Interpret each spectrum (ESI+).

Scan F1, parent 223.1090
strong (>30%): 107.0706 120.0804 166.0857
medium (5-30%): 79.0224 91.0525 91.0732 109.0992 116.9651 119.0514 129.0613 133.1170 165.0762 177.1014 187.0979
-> Likely formula C11H14N2O3 ([M+H]+, ion C11H15N2O3+). It comes off at 1.3 min.

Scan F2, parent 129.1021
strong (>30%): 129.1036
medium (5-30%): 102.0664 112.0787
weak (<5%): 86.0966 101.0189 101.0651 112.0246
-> The ion is C6H13N2O+. It comes off at 1.5 min.

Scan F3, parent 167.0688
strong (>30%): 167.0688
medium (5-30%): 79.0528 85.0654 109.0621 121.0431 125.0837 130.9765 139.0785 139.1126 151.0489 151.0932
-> Best ion formula, uncertain: C9H11O3+. This scan alone may not settle the call. It comes off at 1.5 min.

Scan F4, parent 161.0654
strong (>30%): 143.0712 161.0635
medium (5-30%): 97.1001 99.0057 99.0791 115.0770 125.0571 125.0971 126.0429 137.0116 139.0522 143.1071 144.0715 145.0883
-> No formula scored well. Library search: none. It comes off at 2.1 min.

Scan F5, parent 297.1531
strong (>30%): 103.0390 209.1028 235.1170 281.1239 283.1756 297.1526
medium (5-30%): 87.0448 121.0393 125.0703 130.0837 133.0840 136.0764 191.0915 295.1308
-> Fragments with one fitting formula: 103.0390 C4H7O3+, 87.0448 C4H7O2+. No formula scored well. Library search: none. It comes off at 2.2 min.

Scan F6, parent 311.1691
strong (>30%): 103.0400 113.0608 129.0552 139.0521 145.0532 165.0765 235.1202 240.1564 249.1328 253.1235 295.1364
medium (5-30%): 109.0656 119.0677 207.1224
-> Fragments with one fitting formula: 129.0552 C6H9O3+, 113.0608 C6H9O2+, 109.0656 C7H9O+. No formula scored well. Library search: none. It comes off at 2.5 min.

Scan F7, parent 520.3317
strong (>30%): 503.3052 [C22H47O12+] 518.2777 520.3304 [C22H50NO12+ precursor]
medium (5-30%): 89.0610 103.0397 [C4H7O3+] 133.0856 [C6H13O3+] 177.1121 [C8H17O4+] 451.2155 501.2531 504.3069
weak (<5%): 117.0547 [C5H9O3+] 134.0916 429.2364 455.2425
-> Tentatively undecaethylene glycol, OCCOCCOCCOCCOCCOCCOCCOCCOCCOCCOCCO (C22H46O12, [M+NH4]+). It comes off at 3.0 min.
Ranked candidates for C22H46O12 [M+NH4]+: undecaethylene glycol, OCCOCCOCCOCCOCCOCCOCCOCCOCCOCCOCCO (0.60); not listed (0.40)

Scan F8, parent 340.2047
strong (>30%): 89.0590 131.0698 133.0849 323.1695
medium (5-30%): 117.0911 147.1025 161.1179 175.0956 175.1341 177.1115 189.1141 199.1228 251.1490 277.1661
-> Fragments with one fitting formula: 89.0590 C4H9O2+. No formula scored well. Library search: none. It comes off at 3.2 min.

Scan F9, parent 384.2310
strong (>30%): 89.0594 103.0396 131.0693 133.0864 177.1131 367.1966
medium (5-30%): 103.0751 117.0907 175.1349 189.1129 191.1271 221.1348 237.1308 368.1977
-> Fragments with one fitting formula: 133.0864 C6H13O3+, 103.0396 C4H7O3+, 89.0594 C4H9O2+. No formula scored well. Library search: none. It comes off at 3.3 min.

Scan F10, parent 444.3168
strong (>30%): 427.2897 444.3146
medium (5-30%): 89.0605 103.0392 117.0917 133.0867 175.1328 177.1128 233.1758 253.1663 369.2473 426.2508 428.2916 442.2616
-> Precursor loses NH3 to 427.2897. Fragments with one fitting formula: 117.0917 C6H13O2+, 103.0392 C4H7O3+, 89.0605 C4H9O2+. No formula scored well. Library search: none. It comes off at 3.5 min.

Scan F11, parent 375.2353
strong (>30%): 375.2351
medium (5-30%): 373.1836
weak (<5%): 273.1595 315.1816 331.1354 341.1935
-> The ion is C17H36NaO7+. Another ion of the same compound would help confirm this. It comes off at 3.5 min.

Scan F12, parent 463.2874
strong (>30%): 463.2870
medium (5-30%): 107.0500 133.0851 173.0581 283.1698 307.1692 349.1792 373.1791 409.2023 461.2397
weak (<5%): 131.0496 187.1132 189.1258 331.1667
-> Fragments with one fitting formula: 107.0500 C7H7O+. No formula scored well. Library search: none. It comes off at 3.8 min.

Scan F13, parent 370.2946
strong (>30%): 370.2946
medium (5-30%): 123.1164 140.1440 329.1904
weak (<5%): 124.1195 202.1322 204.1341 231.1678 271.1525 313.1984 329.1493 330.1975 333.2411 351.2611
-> Best ion formula, uncertain: C21H40NO4+. It comes off at 4.7 min.

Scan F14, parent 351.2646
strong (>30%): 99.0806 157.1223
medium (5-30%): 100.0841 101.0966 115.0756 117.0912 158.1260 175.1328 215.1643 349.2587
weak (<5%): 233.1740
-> Best ion formula, uncertain: C18H37O6+. What was isolated is the M+2 isotope of that ion. It comes off at 4.7 min.

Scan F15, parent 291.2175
strong (>30%): 99.0810 [C6H11O+] 157.1220 [C9H17O2+] 291.2164 [C15H31O5+ precursor]
medium (5-30%): 95.0839 109.1034 115.0779 117.0963 211.2029 239.2029 245.1889 257.2103 271.2272 275.1808 275.2157
-> Best ion formula, uncertain: C15H31O5+. This scan alone may not settle the call. It comes off at 5.1 min.

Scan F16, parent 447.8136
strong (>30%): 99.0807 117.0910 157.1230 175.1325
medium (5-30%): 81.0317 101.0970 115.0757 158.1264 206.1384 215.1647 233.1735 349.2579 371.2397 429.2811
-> Fragments with one fitting formula: 157.1230 C9H17O2+, 101.0970 C6H13O+. No formula scored well. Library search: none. It comes off at 7.6 min.

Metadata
Source given for the study: Homo sapiens
Mass spectrometer: maXis
Preparation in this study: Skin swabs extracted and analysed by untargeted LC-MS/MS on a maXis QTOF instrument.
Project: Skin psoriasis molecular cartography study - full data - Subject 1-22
Keywords: Skin, Psoriasis
